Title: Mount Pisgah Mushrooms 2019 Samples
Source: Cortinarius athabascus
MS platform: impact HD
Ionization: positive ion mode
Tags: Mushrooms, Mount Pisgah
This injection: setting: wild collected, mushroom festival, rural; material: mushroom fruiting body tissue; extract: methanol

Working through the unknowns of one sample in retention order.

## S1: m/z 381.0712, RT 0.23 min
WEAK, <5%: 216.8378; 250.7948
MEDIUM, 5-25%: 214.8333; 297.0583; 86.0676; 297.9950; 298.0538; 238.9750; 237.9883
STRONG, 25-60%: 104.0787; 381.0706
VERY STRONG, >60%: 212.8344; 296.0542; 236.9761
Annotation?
Reads as inorganic or metal-containing ion. This scan alone may not settle the call. (p = 0.78)

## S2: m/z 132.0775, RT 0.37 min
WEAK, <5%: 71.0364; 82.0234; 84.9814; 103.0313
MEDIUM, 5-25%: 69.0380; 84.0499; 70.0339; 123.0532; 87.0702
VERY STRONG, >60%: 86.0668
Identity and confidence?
Ion formula C4H10N3O2+; adduct and structure open. This scan alone may not settle the call. Much of the strong signal is not assigned to this ion.

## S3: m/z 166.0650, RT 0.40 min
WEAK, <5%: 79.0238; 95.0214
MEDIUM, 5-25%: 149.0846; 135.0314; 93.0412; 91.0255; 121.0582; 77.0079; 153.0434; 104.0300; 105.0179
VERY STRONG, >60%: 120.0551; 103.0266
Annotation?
Unknown.

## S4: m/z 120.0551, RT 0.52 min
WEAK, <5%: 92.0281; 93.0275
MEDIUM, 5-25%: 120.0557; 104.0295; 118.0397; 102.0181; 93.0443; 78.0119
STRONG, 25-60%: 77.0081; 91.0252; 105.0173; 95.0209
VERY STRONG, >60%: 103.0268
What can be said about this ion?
Small ions: 118.0397 C6H4N3+, 93.0443 C5H5N2+.

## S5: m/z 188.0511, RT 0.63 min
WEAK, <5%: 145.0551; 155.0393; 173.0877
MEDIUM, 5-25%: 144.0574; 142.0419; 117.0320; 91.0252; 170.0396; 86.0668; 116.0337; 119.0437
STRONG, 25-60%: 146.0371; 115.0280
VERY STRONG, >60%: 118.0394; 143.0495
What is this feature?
Precursor loses H2O to 170.0396.

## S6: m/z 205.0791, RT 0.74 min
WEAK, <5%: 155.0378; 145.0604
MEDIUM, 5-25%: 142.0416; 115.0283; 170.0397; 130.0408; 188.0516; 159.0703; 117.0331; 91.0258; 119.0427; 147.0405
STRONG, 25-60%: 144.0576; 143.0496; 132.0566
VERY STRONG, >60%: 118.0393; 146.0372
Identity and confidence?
Precursor loses NH3 to 188.0516.

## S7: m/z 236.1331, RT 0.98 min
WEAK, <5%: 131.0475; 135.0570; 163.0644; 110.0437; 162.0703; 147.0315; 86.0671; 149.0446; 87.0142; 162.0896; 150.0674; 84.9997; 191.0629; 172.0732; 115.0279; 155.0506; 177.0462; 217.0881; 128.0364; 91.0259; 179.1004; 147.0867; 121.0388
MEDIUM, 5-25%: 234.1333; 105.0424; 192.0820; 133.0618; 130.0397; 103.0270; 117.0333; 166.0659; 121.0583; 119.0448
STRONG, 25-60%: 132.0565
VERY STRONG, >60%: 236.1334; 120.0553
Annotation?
Small ions: 166.0659 C12H8N+.

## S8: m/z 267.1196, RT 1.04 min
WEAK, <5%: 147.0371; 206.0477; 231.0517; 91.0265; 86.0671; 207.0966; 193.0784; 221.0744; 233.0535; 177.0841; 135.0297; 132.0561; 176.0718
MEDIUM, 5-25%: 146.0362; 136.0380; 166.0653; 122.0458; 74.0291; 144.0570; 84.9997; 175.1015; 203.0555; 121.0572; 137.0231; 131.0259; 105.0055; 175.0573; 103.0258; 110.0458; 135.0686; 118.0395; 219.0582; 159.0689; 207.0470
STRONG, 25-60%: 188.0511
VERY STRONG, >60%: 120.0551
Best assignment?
Small ions: 120.0551 C6H6N3+, 118.0395 C6H4N3+.

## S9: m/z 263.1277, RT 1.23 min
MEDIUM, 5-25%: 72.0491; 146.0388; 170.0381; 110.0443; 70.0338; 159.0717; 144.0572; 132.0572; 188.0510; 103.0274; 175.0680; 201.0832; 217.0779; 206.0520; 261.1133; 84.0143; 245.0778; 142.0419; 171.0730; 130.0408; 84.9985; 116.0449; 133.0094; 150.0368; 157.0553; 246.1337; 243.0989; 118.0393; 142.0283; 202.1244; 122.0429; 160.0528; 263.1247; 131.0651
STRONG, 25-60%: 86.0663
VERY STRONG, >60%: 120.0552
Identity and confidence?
Small ions: 120.0552 C6H6N3+, 118.0393 C6H4N3+.

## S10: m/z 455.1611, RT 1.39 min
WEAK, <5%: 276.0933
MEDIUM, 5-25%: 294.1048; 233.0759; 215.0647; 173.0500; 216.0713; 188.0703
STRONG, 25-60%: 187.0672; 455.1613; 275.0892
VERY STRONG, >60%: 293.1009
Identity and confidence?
Ranked ion formulas (unconfirmed): C19H27N4O7S+ 0.14.

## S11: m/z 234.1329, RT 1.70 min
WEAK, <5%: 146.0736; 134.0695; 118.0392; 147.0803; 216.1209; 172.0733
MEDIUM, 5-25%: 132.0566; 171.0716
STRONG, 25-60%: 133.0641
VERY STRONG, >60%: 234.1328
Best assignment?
Ranked ion formulas (unconfirmed): C10H20NO5+ 0.56. If right, neutral C10H19NO5, [M+H]+.

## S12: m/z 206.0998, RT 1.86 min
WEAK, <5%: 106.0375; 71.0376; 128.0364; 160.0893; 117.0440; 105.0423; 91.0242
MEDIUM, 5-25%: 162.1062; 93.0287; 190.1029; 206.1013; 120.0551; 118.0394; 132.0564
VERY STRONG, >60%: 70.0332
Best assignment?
Not annotated.

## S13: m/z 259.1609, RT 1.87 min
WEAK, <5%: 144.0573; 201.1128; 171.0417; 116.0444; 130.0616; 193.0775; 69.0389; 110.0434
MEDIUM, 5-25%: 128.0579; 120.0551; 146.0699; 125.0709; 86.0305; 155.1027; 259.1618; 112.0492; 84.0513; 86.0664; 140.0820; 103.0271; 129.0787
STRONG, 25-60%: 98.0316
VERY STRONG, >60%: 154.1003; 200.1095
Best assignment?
No confident match or formula.

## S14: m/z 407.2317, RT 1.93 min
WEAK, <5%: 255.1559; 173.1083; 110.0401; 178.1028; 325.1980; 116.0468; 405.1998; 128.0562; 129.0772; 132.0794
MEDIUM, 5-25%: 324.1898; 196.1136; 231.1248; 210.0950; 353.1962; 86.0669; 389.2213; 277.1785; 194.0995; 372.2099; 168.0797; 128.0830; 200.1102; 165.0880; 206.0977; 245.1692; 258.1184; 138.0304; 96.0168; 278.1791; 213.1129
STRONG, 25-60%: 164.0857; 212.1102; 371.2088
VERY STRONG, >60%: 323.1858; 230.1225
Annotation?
Precursor loses H2O to 389.2213, 2 H2O to 371.2088.

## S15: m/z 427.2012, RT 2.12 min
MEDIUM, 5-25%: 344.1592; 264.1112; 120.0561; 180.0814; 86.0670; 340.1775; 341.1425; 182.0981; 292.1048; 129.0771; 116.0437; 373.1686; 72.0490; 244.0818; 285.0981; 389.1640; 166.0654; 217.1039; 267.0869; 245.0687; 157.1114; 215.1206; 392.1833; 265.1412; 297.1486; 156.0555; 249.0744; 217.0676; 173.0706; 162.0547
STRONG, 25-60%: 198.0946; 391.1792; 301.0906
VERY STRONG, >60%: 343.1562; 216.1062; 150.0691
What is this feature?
Precursor loses 2 H2O to 391.1792, 3 H2O to 373.1686. Small ions: 156.0555 C9H6N3+.

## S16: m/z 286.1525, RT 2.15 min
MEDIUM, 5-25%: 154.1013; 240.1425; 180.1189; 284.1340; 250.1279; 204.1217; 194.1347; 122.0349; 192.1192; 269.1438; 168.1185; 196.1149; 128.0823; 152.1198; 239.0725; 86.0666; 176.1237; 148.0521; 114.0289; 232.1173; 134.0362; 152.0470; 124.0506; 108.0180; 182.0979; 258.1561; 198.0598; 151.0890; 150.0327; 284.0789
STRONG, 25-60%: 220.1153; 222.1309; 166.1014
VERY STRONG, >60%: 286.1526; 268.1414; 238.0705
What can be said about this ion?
Precursor loses H2O to 268.1414.
